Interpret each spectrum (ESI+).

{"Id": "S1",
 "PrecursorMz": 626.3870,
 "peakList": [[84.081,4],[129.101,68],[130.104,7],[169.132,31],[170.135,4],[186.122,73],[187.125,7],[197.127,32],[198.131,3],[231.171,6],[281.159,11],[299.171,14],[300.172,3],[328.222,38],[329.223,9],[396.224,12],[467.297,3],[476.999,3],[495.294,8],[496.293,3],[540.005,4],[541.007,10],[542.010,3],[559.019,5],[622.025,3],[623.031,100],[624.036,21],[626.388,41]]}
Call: C29H52N7O8+; most likely C29H51N7O8 as [M+H]+. No structure assigned. Retention time: 3.1 min.
Peaks: 129.101 C6H13N2O+; 169.132 C9H17N2O+; 186.122 C8H16N3O2+; 197.127 C10H17N2O2+; 396.224 C18H30N5O5+; 626.388 precursor

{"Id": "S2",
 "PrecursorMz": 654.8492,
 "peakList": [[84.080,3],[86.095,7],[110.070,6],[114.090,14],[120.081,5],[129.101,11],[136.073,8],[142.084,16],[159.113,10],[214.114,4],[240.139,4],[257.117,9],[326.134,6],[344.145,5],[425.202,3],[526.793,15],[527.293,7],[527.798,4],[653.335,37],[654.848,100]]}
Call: Small ions: 120.081 C8H10N+, 86.095 C5H12N+, 84.080 C5H10N+. Commonly read as 86.095 (leucine or isoleucine immonium), though other structures fit. Retention time: 3.4 min.

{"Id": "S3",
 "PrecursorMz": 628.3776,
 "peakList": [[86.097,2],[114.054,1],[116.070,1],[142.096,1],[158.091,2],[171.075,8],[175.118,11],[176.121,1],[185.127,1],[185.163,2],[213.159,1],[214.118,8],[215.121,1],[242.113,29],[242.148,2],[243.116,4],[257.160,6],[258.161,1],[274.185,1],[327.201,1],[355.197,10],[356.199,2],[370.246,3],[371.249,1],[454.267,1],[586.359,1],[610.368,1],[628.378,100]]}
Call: C27H50N9O8+; most likely C27H49N9O8 as [M+H]+. No structure assigned. Retention time: 3.0 min.
Peaks: 86.097 C5H12N+; 158.091 C6H12N3O2+; 171.075 C7H11N2O3+; 175.118 C6H15N4O2+; 185.163 C10H21N2O+; 213.159 C11H21N2O2+; 214.118 C9H16N3O3+; 242.148 C11H20N3O3+; 274.185 C11H24N5O3+; 355.197 C16H27N4O5+; 370.246 C22H32N3O2+; 628.378 precursor

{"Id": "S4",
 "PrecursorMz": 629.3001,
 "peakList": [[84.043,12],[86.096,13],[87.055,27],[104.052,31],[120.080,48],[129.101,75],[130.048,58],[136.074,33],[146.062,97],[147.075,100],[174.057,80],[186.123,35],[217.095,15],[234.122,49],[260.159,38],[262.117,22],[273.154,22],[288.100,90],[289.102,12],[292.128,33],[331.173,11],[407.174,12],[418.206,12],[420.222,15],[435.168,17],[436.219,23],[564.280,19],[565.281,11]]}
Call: Neutral losses: CH2O2 + H2O to 565.281. Small ions: 130.048 C5H8NO3+, 120.080 C8H10N+, 87.055 C3H7N2O+, 86.096 C5H12N+. Commonly read as 120.080 (phenylalanine immonium), though other structures fit. Retention time: 3.6 min.

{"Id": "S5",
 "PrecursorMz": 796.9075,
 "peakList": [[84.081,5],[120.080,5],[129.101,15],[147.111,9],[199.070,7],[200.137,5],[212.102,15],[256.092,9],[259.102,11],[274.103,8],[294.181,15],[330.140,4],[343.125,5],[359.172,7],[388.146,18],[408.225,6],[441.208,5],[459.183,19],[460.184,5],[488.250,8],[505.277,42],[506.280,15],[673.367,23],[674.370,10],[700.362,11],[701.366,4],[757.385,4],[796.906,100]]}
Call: Small ions: 147.111 C6H15N2O2+, 120.080 C8H10N+, 84.081 C5H10N+. Retention time: 3.2 min.

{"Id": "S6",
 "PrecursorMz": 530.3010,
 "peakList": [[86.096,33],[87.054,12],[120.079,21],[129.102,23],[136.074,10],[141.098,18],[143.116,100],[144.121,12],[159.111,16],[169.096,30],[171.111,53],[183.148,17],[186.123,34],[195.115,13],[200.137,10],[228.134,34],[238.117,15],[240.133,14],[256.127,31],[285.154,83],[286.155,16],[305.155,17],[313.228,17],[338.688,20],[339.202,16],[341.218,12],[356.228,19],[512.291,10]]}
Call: Small ions: 87.054 C3H7N2O+, 86.096 C5H12N+. Commonly read as 86.096 (leucine or isoleucine immonium), though other structures fit. Retention time: 3.6 min.

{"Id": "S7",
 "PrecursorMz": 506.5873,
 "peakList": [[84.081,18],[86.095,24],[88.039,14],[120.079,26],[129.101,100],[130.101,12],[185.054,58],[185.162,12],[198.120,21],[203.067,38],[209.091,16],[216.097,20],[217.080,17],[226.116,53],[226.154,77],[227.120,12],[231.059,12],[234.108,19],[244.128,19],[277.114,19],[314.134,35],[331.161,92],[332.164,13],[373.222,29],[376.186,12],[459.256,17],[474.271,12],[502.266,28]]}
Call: Small ions: 88.039 C3H6NO2+, 86.095 C5H12N+, 84.081 C5H10N+. Commonly read as 86.095 (leucine or isoleucine immonium), 84.081 (lysine or pipecolate immonium), though other structures fit. Retention time: 3.0 min.

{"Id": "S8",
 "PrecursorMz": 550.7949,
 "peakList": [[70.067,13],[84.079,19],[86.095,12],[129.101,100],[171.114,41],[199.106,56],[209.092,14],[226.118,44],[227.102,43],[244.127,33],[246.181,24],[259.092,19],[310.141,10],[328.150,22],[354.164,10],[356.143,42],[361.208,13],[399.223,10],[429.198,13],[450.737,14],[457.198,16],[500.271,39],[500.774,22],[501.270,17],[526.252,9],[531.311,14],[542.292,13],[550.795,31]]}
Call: Small ions: 86.095 C5H12N+, 84.079 C5H10N+. Commonly read as 84.079 (lysine or pipecolate immonium), though other structures fit. Retention time: 3.3 min.

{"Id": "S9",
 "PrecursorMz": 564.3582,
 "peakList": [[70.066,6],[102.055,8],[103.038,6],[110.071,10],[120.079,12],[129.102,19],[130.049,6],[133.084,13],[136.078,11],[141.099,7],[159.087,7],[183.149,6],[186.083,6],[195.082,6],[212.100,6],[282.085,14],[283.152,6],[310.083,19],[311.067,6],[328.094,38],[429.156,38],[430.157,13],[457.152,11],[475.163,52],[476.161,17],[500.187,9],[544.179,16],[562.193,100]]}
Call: The ion is C24H54NO13+. A better scan would help confirm this. Much of the strong signal is not assigned to this ion. Retention time: 3.4 min.

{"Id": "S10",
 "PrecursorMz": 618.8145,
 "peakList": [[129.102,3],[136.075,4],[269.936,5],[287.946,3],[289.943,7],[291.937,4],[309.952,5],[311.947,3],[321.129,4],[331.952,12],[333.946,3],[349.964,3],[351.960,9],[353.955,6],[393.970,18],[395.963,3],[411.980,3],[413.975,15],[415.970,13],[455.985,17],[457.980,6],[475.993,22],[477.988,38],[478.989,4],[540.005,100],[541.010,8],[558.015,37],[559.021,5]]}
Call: Reads as inorganic or metal-containing ion. Retention time: 3.4 min.

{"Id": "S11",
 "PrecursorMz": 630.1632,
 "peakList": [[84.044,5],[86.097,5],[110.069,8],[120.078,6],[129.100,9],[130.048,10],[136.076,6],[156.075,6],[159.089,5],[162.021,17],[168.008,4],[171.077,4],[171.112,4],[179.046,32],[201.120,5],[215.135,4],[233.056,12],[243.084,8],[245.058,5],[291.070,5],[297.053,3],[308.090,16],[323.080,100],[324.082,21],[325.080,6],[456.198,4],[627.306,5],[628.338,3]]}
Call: Small ions: 136.076 C8H10NO+, 130.048 C5H8NO3+, 84.044 C4H6NO+. Retention time: 3.5 min.

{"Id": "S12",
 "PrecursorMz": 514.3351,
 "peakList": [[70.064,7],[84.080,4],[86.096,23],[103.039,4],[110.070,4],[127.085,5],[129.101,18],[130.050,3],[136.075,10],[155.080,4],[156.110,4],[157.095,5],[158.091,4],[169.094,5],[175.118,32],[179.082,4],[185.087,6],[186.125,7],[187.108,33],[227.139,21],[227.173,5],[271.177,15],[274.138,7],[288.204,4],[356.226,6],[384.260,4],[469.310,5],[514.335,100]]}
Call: Neutral losses: CH3NO to 469.310. Small ions: 103.039 C4H7O3+, 86.096 C5H12N+, 84.080 C5H10N+, 70.064 C4H8N+. Commonly read as 86.096 (leucine or isoleucine immonium), 70.064 (proline immonium), though other structures fit. Retention time: 3.3 min.

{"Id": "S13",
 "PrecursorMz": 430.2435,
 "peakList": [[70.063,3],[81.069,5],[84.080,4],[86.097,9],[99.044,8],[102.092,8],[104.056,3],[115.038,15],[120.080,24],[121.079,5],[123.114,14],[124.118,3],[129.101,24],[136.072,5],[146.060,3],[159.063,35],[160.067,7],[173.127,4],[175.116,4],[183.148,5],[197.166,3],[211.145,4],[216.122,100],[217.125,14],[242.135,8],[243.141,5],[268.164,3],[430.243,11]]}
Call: Likely COC(=O)CCC(=O)OCCN1C(C)(C)CC(OC(=O)CCC(=O)OC)CC1(C)C (C21H35NO8, [M+H]+). Retention time: 3.4 min.
Structure candidates for C21H35NO8 [M+H]+, most likely first: COC(=O)CCC(=O)OCCN1C(C)(C)CC(OC(=O)CCC(=O)OC)CC1(C)C: 0.75; none of these: 0.25
Peaks: 81.069 C6H9+; 84.080 C5H10N+ tetrahydropyridinium (piperidine type); 86.097 C5H12N+; 99.044 C5H7O2+; 102.092 C5H12NO+; 115.038 C5H7O3+ from *C(=O)CCC(=O)OC; 120.080 C8H10N+; 216.122 C10H18NO4+; 242.135 C12H20NO4+; 430.243 precursor

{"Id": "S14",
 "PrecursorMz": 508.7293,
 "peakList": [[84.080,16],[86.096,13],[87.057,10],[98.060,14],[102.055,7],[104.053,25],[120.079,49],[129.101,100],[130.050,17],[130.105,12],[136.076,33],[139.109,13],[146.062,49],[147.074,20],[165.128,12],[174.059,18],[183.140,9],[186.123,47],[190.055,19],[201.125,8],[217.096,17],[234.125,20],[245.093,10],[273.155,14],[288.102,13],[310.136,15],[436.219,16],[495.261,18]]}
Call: Small ions: 147.074 C5H11N2O3+, 136.076 C8H10NO+, 120.079 C8H10N+, 102.055 C4H8NO2+, 86.096 C5H12N+, 84.080 C5H10N+. Commonly read as 136.076 (tyrosine immonium), 120.079 (phenylalanine immonium), 84.080 (lysine or pipecolate immonium), though other structures fit. Retention time: 3.3 min.

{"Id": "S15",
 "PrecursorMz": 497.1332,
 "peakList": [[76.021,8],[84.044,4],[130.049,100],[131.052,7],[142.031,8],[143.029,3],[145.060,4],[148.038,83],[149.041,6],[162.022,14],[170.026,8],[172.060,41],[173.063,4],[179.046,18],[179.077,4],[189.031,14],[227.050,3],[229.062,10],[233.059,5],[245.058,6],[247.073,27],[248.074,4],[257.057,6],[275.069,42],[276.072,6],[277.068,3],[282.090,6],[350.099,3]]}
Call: C20H25N4O9S+; most likely C20H24N4O9S as [M+H]+. No structure assigned. Class: Carboxylic acids and derivatives. Retention time: 3.0 min.
Structure candidates for C20H24N4O9S [M+H]+, most likely first: CC(=O)NC(CCC(=O)NC(CSC(=O)c1ccccc1NC=O)C(=O)NCC(=O)O)C(=O)O (in silico): 0.10; none of these: 0.90
Peaks: 76.021 C2H6NS+; 130.049 C5H8NO3+; 142.031 C6H8NOS+; 148.038 C8H6NO2+; 162.022 C5H8NO3S+; 170.026 C7H8NO2S+; 172.060 C7H10NO4+

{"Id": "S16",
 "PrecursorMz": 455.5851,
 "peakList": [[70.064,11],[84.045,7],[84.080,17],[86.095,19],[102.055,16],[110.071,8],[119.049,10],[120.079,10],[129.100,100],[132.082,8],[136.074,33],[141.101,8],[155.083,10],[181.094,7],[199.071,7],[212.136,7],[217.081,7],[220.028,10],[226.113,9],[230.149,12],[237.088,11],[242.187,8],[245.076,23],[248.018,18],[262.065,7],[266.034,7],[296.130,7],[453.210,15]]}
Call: Small ions: 102.055 C4H8NO2+, 86.095 C5H12N+, 84.080 C5H10N+, 84.045 C4H6NO+, 70.064 C4H8N+. Commonly read as 86.095 (leucine or isoleucine immonium), 84.080 (lysine or pipecolate immonium), though other structures fit. Retention time: 3.0 min.

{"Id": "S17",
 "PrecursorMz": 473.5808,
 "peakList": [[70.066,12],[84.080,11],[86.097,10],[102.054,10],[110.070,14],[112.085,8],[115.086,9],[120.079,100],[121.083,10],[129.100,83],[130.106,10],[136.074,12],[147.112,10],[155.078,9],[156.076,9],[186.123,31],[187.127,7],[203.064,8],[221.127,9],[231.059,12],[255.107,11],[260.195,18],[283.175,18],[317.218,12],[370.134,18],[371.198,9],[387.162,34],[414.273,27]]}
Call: Small ions: 115.086 C5H11N2O+, 102.054 C4H8NO2+, 86.097 C5H12N+, 84.080 C5H10N+, 70.066 C4H8N+. Retention time: 3.3 min.

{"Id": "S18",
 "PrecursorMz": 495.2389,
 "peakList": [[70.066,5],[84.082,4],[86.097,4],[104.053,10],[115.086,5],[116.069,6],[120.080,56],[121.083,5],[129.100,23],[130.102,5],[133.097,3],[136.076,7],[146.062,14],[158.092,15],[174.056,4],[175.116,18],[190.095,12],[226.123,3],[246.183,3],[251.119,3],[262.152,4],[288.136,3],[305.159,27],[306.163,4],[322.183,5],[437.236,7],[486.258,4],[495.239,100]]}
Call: Small ions: 136.076 C8H10NO+, 120.080 C8H10N+, 116.069 C5H10NO2+, 115.086 C5H11N2O+, 86.097 C5H12N+, 70.066 C4H8N+. Commonly read as 120.080 (phenylalanine immonium), though other structures fit. Retention time: 3.2 min.

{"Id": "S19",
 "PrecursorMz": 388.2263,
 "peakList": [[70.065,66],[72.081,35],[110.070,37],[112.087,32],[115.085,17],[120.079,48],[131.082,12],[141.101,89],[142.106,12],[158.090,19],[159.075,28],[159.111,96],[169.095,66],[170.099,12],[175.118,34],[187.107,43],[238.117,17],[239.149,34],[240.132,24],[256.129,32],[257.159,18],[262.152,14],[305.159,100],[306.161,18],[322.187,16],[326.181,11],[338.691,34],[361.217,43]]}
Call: Small ions: 159.075 C6H11N2O3+, 120.079 C8H10N+, 115.085 C5H11N2O+, 72.081 C4H10N+, 70.065 C4H8N+. Commonly read as 120.079 (phenylalanine immonium), 70.065 (proline immonium), though other structures fit. Retention time: 3.1 min.

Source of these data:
Sample origin: Mus musculus
Acquired on: impact
Preparation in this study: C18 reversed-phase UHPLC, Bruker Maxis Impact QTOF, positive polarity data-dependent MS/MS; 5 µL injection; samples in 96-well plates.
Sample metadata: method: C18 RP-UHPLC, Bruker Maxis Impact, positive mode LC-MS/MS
